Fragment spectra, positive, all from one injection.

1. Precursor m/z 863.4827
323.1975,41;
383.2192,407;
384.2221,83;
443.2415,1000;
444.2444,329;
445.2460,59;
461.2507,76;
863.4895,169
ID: Ion formula probably C48H72NaO12+. Retention 4.8 min.

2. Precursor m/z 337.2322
121.0622,67 C6H10NaO+;
123.0394,44;
149.0922,40 C8H14NaO+ (C10H20O3 lost);
152.0764,43;
165.0885,47 C8H14NaO2+ (C10H20O2 lost);
193.1220,79 C10H18NaO2+ (C8H16O2 lost);
222.1599,114;
237.1443,78 C12H22NaO3+ (C6H12O lost);
251.1658,57;
251.2050,44;
263.1619,1000 C14H24NaO3+ (C4H10O lost);
264.1623,288;
291.1655,43;
309.1762,58;
319.2235,104 C18H32NaO3+ (H2O lost);
320.2320,43;
335.2158,88;
337.2349,794 precursor
ID: A weak lead: FA 18:1;O2, C18H34O4, [M+Na]+. Retention 7.3 min.

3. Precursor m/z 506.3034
216.1215,14;
236.0876,6 C10H15NNaO4+;
346.2338,12;
418.2586,13;
424.3152,7;
446.2874,134 C24H41NNaO5+ (C2H4O2 lost);
447.2914,45;
448.2941,6;
503.3738,8;
504.3173,8;
506.3097,1000 precursor
ID: Ion C26H45NNaO7+, likely [M+Na]+ of C26H45NO7; structure open. Retention 8.1 min.
Possible structures for C26H45NO7 [M+Na]+ (probability): CCCCCCCCC=CCCCCC(OC(C)=O)C(OC(C)=O)C(COC(C)=O)NC(C)=O (0.42); COCCCC(=O)CCCCCCCCCC1C2OC(C)(C)OC2C(COC(C)=O)N1C(C)=O (0.04); other (0.54)

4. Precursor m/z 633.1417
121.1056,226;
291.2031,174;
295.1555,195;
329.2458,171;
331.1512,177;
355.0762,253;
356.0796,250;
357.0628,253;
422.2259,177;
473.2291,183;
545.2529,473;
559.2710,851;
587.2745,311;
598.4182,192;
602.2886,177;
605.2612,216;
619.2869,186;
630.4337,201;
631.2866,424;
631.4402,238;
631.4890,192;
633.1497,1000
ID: Ion formula probably C27H30NaO16+. A better scan would help confirm this. Some main peaks are unassigned, so the spectrum may be mixed. Retention 9.7 min.

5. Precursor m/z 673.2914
482.2087,15;
483.2126,17;
510.2367,16;
521.1919,15;
526.1988,15;
537.2299,25;
554.2256,15;
555.2336,26;
583.2691,48;
584.2692,20;
599.2635,102;
600.2677,138 C37H39NNaO5+ (CH3N3O lost);
601.2784,62;
602.2721,24;
609.2457,47;
610.2436,15;
627.2578,80 C36H36N4NaO5+ (C2H6O lost);
628.2629,55;
633.3087,16;
655.2856,94 C38H40N4NaO5+ (H2O lost);
656.2919,17;
673.3005,1000 precursor
ID: Ion C38H42N4NaO6+, likely [M+Na]+ of C38H42N4O6; structure open. Retention 9.9 min.

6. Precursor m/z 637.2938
129.9926,51;
158.9674,42;
430.9154,48;
450.2470,55;
463.2113,99;
477.2283,83;
478.2343,84;
549.2416,51;
549.2768,61 C31H42NaO7+ (C3H4O3 lost);
550.2523,39;
550.2903,53;
561.2925,74;
563.2660,53;
564.2704,59;
565.2754,70;
578.2864,298;
579.2922,169;
593.3057,44 C33H46NaO8+ (CO2 lost);
619.2885,38 C34H44NaO9+ (H2O lost);
634.3040,48;
635.4575,39;
637.3027,1000 precursor
ID: Ion formula probably C34H46NaO10+. A better scan would help confirm this. Retention 10.2 min.

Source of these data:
Sample origin: Cyanobacteria
Acquired on: maXis
Preparation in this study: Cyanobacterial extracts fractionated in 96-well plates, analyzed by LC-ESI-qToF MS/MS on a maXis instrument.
Run details: method: LC-ESI-qToF MS/MS, maXis
Data set: Cyanobacteria
Accession: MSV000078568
